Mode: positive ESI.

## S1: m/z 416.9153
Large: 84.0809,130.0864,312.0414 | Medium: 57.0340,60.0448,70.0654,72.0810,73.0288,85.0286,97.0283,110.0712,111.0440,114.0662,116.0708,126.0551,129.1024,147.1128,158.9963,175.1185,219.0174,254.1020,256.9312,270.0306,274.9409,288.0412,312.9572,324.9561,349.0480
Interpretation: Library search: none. No confident formula. By mass alone: 85.0286 C4H5O2+, 84.0809 C5H10N+, 70.0654 C4H8N+. Often a marker: 84.0809 (lysine or pipecolate immonium), 70.0654 (proline immonium); isomers are possible. RT = 0.3 min

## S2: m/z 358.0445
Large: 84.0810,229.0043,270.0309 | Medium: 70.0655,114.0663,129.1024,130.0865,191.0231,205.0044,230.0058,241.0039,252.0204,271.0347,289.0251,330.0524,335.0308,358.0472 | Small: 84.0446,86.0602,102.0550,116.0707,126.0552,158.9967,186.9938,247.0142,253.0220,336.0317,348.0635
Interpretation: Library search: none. No confident formula. By mass alone: 129.1024 C6H13N2O+, 84.0810 C5H10N+, 70.0655 C4H8N+. Often a marker: 84.0810 (lysine or pipecolate immonium), 70.0655 (proline immonium); isomers are possible. RT = 0.3 min

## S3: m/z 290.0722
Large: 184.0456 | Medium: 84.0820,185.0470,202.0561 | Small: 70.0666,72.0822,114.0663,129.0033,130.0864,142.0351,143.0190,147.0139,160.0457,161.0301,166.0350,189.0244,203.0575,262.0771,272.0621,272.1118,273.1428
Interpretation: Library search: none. No confident formula. RT = 0.3 min

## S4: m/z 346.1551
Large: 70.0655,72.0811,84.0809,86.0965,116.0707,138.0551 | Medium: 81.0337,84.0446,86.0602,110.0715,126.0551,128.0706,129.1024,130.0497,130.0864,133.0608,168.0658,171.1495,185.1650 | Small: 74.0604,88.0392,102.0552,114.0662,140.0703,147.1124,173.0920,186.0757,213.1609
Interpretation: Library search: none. No confident formula. By mass alone: 86.0965 C5H12N+, 84.0809 C5H10N+, 72.0811 C4H10N+. Often a marker: 86.0965 (leucine or isoleucine immonium), 84.0809 (lysine or pipecolate immonium); isomers are possible. RT = 0.5 min

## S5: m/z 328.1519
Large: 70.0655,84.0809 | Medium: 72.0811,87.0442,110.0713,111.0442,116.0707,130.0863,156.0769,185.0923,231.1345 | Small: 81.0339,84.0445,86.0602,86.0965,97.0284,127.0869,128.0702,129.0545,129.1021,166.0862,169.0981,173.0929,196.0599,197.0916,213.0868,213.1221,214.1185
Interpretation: Best ion formula, uncertain: C14H22N3O6+. This spectrum alone may not be enough to confirm it. (p = 0.72). RT = 0.5 min.
Candidates for C14H21N3O6 [M+H]+, with the chance of each: Pro-Asp-Pro, O=C(O)CC(NC(=O)C1CCCN1)C(=O)N1CCCC1C(=O)O, p=38%; not listed, p=62%

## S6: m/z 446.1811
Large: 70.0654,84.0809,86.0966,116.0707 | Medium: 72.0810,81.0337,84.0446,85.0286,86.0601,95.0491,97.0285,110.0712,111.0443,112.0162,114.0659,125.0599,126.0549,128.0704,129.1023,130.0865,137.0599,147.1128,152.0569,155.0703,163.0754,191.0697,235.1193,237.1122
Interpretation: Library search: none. Formula candidates: C24H24N5O4+, score 0.11. By mass alone: 86.0966 C5H12N+, 84.0809 C5H10N+, 70.0654 C4H8N+. Often a marker: 86.0966 (leucine or isoleucine immonium), 84.0809 (lysine or pipecolate immonium), 70.0654 (proline immonium); isomers are possible. RT = 0.5 min

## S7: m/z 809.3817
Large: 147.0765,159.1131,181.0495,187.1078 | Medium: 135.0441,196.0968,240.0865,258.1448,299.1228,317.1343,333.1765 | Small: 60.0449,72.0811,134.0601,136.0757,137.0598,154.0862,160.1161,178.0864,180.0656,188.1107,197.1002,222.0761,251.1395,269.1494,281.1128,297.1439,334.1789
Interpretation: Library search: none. No confident formula. By mass alone: 147.0765 C5H11N2O3+, 72.0811 C4H10N+, 60.0449 C2H6NO+. RT = 0.5 min

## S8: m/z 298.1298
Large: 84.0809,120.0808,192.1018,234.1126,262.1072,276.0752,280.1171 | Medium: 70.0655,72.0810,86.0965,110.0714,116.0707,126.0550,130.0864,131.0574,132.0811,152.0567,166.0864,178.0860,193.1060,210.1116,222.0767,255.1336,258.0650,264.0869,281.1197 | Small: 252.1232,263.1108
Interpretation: Fragment formulas: 280.1171 C14H18NO5+, 262.1072 C14H16NO4+, 234.1126 C13H16NO3+, 192.1018 C11H14NO2+, 120.0808 C8H10N+, 84.0809 C5H10N+. Ion C14H20NO6+, likely [M+H]+ of C14H19NO6; structure open. Likely class: Carboxylic acids and derivatives. (p = 0.88). RT = 0.6 min.
Candidates for C14H19NO6 [M+H]+, with the chance of each: O=C(O)C(Cc1ccccc1)NCC(=O)C(O)C(O)CO, p=22%; O=C(O)C(Cc1ccccc1)NCC1(O)OCC(O)C1O, p=18%; O=CC(NC(Cc1ccccc1)C(=O)O)C(O)C(O)CO (in silico), p=3%; not listed, p=57%

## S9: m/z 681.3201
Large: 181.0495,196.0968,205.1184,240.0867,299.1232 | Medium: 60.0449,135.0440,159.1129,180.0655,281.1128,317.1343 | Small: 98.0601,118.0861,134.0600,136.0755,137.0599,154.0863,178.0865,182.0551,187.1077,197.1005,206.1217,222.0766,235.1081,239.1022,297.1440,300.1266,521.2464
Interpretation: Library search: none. No confident formula. By mass alone: 118.0861 C5H12NO2+, 60.0449 C2H6NO+. RT = 0.6 min

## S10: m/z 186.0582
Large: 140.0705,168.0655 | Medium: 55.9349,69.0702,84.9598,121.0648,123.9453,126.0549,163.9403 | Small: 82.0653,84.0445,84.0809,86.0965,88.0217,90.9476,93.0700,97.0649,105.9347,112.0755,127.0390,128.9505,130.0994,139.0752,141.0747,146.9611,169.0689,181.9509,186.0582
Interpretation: Ion formula C8H12NO2S+; adduct and structure open. This ion alone may not settle the call. Some main peaks are unassigned, so the spectrum may be mixed. RT = 0.8 min

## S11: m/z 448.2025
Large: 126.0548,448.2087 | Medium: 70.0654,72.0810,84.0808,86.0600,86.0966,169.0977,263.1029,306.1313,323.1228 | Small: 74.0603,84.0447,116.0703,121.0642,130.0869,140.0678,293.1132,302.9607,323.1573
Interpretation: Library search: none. No confident formula. By mass alone: 84.0808 C5H10N+, 72.0810 C4H10N+, 70.0654 C4H8N+. Often a marker: 84.0808 (lysine or pipecolate immonium), 70.0654 (proline immonium); isomers are possible. RT = 1.1 min

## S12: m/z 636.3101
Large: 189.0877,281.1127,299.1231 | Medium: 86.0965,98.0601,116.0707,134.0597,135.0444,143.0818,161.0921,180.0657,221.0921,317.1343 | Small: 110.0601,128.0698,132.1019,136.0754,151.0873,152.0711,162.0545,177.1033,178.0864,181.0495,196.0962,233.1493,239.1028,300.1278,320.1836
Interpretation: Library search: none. No confident formula. By mass alone: 161.0921 C6H13N2O3+, 116.0707 C5H10NO2+, 86.0965 C5H12N+. Often a marker: 86.0965 (leucine or isoleucine immonium); isomers are possible. RT = 1.3 min

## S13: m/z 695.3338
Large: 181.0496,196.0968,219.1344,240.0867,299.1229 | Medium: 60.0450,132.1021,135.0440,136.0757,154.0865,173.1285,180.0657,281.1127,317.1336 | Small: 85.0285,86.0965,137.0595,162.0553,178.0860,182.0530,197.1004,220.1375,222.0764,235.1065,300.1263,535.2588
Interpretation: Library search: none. No confident formula. By mass alone: 154.0865 C8H12NO2+, 132.1021 C6H14NO2+, 60.0450 C2H6NO+. RT = 1.3 min

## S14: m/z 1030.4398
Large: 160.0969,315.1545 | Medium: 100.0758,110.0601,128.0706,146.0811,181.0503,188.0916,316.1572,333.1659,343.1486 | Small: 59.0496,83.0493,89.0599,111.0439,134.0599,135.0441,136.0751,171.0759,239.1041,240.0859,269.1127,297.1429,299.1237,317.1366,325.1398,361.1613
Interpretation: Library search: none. No confident formula. By mass alone: 146.0811 C6H12NO3+, 89.0599 C4H9O2+. RT = 1.5 min

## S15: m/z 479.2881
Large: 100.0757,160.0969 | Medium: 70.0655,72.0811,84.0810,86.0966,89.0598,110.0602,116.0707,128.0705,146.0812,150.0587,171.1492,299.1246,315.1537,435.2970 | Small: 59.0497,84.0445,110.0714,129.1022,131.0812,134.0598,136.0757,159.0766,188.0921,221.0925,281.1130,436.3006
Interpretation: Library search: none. No confident formula. Precursor loses CO2 to 435.2970. By mass alone: 146.0812 C6H12NO3+, 84.0810 C5H10N+, 70.0655 C4H8N+. Often a marker: 84.0810 (lysine or pipecolate immonium), 70.0655 (proline immonium); isomers are possible. RT = 1.8 min

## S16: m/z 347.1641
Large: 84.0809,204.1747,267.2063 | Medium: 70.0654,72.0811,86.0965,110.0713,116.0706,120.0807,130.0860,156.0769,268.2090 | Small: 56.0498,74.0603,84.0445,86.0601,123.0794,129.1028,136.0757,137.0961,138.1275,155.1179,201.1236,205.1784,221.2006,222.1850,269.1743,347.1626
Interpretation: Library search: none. No confident formula. Precursor loses SO3 to 267.2063. By mass alone: 86.0965 C5H12N+, 84.0809 C5H10N+, 70.0654 C4H8N+. Often a marker: 86.0965 (leucine or isoleucine immonium), 84.0809 (lysine or pipecolate immonium), 70.0654 (proline immonium); isomers are possible. RT = 1.9 min

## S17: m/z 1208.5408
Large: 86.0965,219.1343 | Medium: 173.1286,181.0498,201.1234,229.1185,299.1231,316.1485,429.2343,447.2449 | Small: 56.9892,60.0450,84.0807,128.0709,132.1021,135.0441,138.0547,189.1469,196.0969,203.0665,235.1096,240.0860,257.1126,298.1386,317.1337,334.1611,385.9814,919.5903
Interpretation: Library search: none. No confident formula. By mass alone: 132.1021 C6H14NO2+, 86.0965 C5H12N+, 84.0807 C5H10N+. Often a marker: 86.0965 (leucine or isoleucine immonium); isomers are possible. RT = 2.1 min

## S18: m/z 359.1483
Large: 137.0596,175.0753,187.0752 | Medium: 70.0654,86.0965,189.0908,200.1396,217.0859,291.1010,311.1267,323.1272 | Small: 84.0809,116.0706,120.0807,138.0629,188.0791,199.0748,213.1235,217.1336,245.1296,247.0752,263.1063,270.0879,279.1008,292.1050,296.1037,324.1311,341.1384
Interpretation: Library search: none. No confident formula. Precursor loses H2O to 341.1384, 2 H2O to 323.1272. By mass alone: 116.0706 C5H10NO2+, 86.0965 C5H12N+, 70.0654 C4H8N+. Often a marker: 86.0965 (leucine or isoleucine immonium), 70.0654 (proline immonium); isomers are possible. RT = 2.2 min

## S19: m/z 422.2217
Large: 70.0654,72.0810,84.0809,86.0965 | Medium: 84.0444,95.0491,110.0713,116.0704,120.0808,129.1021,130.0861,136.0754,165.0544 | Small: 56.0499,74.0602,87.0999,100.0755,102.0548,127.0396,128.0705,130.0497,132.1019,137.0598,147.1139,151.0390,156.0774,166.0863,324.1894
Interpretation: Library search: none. No confident formula. By mass alone: 86.0965 C5H12N+, 84.0809 C5H10N+, 70.0654 C4H8N+. Often a marker: 86.0965 (leucine or isoleucine immonium), 84.0809 (lysine or pipecolate immonium), 70.0654 (proline immonium); isomers are possible. RT = 2.2 min

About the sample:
Organism or sample type: Mus musculus
Mass spectrometer: Q Exactive
Study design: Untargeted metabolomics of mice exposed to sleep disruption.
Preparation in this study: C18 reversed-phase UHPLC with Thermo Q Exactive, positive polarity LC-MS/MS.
Strain: C57BL/6N
Treatment: sleep disruption (group not specified)
Method: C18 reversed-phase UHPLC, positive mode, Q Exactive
Study: ONR MouseStudy
Tags: Sleep disruption
